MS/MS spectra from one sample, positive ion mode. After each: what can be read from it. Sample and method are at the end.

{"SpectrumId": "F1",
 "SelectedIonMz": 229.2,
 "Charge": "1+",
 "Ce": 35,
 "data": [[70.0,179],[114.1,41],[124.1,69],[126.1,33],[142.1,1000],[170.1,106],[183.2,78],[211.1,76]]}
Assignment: Tentative composition C11H21N2O3+. This spectrum alone may not be enough to confirm it. Retention 12.0 min.

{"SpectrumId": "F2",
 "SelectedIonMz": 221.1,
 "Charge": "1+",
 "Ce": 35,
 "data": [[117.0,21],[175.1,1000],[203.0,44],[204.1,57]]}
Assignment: Tentative composition C11H13N2O3+. A better scan would help confirm this. Retention 12.0 min.

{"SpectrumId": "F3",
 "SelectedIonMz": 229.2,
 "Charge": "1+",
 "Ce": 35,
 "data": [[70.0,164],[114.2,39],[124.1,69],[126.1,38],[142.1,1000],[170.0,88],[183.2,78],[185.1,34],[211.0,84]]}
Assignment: Tentative composition C11H21N2O3+. This spectrum alone may not be enough to confirm it. Retention 12.0 min.

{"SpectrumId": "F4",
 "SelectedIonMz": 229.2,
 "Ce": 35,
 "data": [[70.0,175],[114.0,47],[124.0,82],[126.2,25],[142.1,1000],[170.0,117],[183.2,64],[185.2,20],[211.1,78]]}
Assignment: Tentative composition C11H21N2O3+. This spectrum alone may not be enough to confirm it. Retention 12.1 min.

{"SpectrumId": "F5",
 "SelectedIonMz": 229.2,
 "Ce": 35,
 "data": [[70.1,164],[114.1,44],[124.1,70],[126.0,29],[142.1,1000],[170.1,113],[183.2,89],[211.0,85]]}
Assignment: Tentative composition C11H21N2O3+. This spectrum alone may not be enough to confirm it. Retention 12.1 min.

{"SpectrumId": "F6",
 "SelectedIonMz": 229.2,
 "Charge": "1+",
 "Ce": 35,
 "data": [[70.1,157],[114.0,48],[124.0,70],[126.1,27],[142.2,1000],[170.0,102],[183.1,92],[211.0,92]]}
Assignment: Tentative composition C11H21N2O3+. This spectrum alone may not be enough to confirm it. Retention 12.2 min.

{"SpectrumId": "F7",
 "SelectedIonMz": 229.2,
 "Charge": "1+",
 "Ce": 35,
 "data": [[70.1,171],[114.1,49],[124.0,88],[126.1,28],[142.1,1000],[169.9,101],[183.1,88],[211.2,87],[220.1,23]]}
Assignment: Tentative composition C11H21N2O3+. This spectrum alone may not be enough to confirm it. Retention 12.2 min.

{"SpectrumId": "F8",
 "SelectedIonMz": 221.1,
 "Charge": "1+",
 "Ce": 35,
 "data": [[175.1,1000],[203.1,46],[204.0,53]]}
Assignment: Tentative composition C11H13N2O3+. A better scan would help confirm this. Retention 12.3 min.

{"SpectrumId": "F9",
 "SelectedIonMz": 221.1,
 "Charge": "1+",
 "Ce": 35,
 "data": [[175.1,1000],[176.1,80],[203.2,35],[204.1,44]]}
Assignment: Tentative composition C11H13N2O3+. A better scan would help confirm this. Retention 12.3 min.

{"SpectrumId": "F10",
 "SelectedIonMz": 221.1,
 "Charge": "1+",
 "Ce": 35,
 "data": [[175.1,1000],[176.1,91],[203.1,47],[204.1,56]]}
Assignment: Tentative composition C11H13N2O3+. A better scan would help confirm this. Retention 12.3 min.

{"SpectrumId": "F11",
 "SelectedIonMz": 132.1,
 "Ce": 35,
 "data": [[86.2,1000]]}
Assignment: Ion formula C6H14NO2+; adduct and structure open. A better scan would help confirm this. Retention 12.3 min.

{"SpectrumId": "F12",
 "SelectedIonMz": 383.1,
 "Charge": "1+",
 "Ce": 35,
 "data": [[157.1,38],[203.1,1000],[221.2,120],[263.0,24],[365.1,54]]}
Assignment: Tentative composition C17H23N2O8+. This spectrum alone may not be enough to confirm it. Confidence 0.56. Retention 12.3 min.

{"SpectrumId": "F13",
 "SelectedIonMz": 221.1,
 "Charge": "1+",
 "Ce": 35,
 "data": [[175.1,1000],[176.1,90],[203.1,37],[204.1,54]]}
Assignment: Tentative composition C11H13N2O3+. A better scan would help confirm this. Retention 12.4 min.

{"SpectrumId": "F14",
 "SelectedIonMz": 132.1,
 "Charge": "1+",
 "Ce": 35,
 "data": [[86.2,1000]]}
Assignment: Ion formula C6H14NO2+; adduct and structure open. A better scan would help confirm this. Retention 12.5 min.

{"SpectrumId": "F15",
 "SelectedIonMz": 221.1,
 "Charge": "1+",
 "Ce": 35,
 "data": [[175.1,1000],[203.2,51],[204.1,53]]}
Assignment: Tentative composition C11H13N2O3+. This spectrum alone may not be enough to confirm it. Retention 12.5 min.

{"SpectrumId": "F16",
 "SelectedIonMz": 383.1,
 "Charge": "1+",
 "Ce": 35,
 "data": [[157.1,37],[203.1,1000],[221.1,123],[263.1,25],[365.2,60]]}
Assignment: Tentative composition C17H23N2O8+. This spectrum alone may not be enough to confirm it. Confidence 0.56. Retention 12.5 min.

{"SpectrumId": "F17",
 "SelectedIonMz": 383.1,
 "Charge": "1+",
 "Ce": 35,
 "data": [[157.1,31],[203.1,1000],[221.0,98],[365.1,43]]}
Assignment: Tentative composition C17H23N2O8+. This spectrum alone may not be enough to confirm it. Confidence 0.54. Retention 12.5 min.

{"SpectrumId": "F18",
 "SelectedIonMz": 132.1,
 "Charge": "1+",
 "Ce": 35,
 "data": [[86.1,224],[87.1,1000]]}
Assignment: Tentative composition C6H14NO2+. A better scan would help confirm this. Retention 12.6 min.

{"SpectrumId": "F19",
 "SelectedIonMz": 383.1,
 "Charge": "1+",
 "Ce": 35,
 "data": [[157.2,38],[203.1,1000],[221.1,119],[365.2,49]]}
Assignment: Tentative composition C17H23N2O8+. This spectrum alone may not be enough to confirm it. Confidence 0.53. Retention 12.6 min.

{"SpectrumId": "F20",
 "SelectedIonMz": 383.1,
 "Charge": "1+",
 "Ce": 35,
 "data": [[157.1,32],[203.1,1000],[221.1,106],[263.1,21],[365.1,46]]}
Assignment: Tentative composition C17H23N2O8+. This spectrum alone may not be enough to confirm it. Retention 12.6 min.

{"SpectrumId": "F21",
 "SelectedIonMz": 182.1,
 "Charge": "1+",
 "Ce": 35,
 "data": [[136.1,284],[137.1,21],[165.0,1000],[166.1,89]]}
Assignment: Ion formula C9H12NO3+; adduct and structure open. A better scan would help confirm this. Retention 12.7 min.

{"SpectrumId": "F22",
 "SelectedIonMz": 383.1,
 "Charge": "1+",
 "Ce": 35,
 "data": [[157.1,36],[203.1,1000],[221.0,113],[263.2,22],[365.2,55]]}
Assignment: Tentative composition C17H23N2O8+. This spectrum alone may not be enough to confirm it. Confidence 0.63. Retention 12.7 min.

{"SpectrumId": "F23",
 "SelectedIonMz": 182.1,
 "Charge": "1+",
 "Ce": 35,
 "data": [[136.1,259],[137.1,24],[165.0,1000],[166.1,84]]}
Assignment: Ion formula C9H12NO3+; adduct and structure open. A better scan would help confirm this. Retention 12.7 min.

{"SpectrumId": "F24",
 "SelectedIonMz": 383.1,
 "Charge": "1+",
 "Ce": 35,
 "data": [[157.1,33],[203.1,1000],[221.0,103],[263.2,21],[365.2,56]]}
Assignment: Tentative composition C17H23N2O8+. This spectrum alone may not be enough to confirm it. Confidence 0.57. Retention 12.7 min.

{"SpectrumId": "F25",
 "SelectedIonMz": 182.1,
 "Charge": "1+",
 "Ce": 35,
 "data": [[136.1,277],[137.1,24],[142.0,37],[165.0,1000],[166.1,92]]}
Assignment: Ion formula C9H12NO3+; adduct and structure open. A better scan would help confirm this. Retention 12.8 min.

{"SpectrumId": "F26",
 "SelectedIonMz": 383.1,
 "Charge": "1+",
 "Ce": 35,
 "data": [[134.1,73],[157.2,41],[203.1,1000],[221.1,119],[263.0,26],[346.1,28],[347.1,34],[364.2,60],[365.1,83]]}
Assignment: Tentative composition C17H23N2O8+. This spectrum alone may not be enough to confirm it. Retention 12.8 min.

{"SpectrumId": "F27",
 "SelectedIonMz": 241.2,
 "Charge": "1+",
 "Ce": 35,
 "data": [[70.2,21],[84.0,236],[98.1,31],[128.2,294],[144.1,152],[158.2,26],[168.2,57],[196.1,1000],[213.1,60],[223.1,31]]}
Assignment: Tentative composition C12H21N2O3+. This spectrum alone may not be enough to confirm it. Retention 12.8 min.

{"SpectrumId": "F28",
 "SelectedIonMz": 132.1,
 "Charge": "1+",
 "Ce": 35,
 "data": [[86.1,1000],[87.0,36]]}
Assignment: Tentative composition C6H14NO2+. A better scan would help confirm this. Retention 12.8 min.

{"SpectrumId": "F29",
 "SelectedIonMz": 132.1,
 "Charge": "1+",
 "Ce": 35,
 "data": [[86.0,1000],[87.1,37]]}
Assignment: Ion formula C6H14NO2+; adduct and structure open. A better scan would help confirm this. Retention 12.8 min.

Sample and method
Listed for the study as a whole: Physcomitrium patens, blank sample
Acquired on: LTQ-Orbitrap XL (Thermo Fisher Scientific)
Sample metadata: tissue: gametophore; organism: Physcomitrium patens; strain: Gransden; treatment: control
Study: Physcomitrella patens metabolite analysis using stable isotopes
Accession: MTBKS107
